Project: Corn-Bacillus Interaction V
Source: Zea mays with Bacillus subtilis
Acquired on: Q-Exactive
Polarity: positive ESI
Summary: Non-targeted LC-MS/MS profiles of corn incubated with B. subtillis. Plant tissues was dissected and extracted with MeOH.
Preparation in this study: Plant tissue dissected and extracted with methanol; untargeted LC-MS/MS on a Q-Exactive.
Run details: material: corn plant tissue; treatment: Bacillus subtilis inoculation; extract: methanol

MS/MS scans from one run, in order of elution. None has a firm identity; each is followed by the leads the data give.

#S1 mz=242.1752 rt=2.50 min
81.071:17[C6H9+] 102.092:12[C5H12NO+] 121.102:16 123.118:17 133.103:15 147.118:11 149.098:15 166.122:24[C10H16NO+] 182.154:68[C11H20NO+] 193.125:17 197.012:80 197.120:24 198.149:83[C11H20NO2+] 199.155:14 210.149:100[C12H20NO2+] 211.156:18 215.026:30 242.175:49[C13H24NO3+ (precursor)]
-> Likely formula C13H23NO3 ([M+H]+, ion C13H24NO3+). Confidence 0.73.

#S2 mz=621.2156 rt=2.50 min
87.045:3[C4H7O2+] 89.061:4[C4H9O2+] 103.040:3 113.022:4 133.087:5 185.042:6[C6H10NaO5+] 201.037:12[C6H10NaO6+] 203.052:12[C6H12NaO6+] 217.050:5[C12H9O4+] 232.050:4 232.071:57[C11H13NaO4+•] 233.077:19 287.026:3[C7H11O12+] 287.055:58[C15H11O6+] 288.058:10 411.141:20[C21H24NaO7+] 412.144:6 621.215:100[C28H38NaO14+ (precursor)]
-> Likely formula C28H38O14 ([M+Na]+, ion C28H38NaO14+). Confidence 0.95.
Ranked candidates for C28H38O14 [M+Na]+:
  COc1cc(C(O)C(COC2OC(CO)C(O)C(O)C2O)Oc2c(OC)cc(CC=CO)cc2OC)cc(OC)c1O, p=0.10
  COc1cc(C(OC2OC(CO)C(O)C(O)C2O)C(CO)Oc2c(OC)cc(C=CCO)cc2OC)cc(OC)c1O, p=0.09
  COc1cc(C=CCO)cc(OC)c1OC(CO)C(O)c1cc(OC)c(OC2OC(CO)C(O)C(O)C2O)c(OC)c1, p=0.04
  other, p=0.77

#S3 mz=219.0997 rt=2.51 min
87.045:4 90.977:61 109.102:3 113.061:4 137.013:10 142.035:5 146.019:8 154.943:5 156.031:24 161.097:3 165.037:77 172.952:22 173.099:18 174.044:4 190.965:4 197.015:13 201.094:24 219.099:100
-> Ion formula C11H16NaO3+; adduct and structure open. This ion alone may not settle the call. Some main peaks are unassigned, so the spectrum may be mixed.

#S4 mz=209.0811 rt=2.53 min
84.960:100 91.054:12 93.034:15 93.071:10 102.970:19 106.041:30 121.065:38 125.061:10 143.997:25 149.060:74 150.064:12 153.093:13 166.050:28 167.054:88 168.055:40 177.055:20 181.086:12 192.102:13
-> Ion formula C11H13O4+; adduct and structure open. Some main peaks are unassigned, so the spectrum may be mixed.

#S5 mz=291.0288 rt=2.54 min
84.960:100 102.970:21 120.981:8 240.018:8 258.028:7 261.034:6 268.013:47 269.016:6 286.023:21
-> Probably not a sample metabolite as such: calcium adduct ion, CaC11H11N2O5+. Confidence 0.65.

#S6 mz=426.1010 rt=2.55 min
85.029:6[C4H5O2+] 176.032:100[C7H7NNaO3+] 177.036:7 185.042:29[C6H10NaO5+] 338.085:21[C13H17NNaO8+] 426.101:58[C16H21NNaO11+ (precursor)]
-> Likely formula C16H21NO11 ([M+Na]+, ion C16H21NNaO11+). Confidence 0.82.

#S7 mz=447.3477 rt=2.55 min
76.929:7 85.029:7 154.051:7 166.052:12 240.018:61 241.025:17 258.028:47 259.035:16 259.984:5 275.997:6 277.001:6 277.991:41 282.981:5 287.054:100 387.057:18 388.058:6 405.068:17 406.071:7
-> Tentative composition C28H47O4+. This scan alone may not settle the call. Some main peaks are unassigned, so the spectrum may be mixed.

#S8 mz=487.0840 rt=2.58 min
90.977:1 145.062:1[C8H10NaO+] 166.051:2 183.828:1 185.042:13[C6H10NaO5+] 240.021:3 258.031:1 270.115:1 324.024:13[C15H9NaO7+•] 324.995:2 325.031:23[C15H10NaO7+] 326.041:5 333.115:1 387.056:1 405.065:1 487.085:100[C21H20NaO12+ (precursor)]
-> Tentatively Hyperoside, O=c1c(OC2OC(CO)C(O)C(O)C2O)c(-c2ccc(O)c(O)c2)oc2cc(O)cc(O)c12 or a related isomer (C21H20O12, [M+Na]+). Confidence 0.62.
Ranked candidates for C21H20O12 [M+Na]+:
  Hyperoside, O=c1c(OC2OC(CO)C(O)C(O)C2O)c(-c2ccc(O)c(O)c2)oc2cc(O)cc(O)c12, p=0.62
  Isoquercitroside, O=c1c(OC2OC(C(O)CO)C(O)C2O)c(-c2ccc(O)c(O)c2)oc2cc(O)cc(O)c12, p=0.08
  other, p=0.30
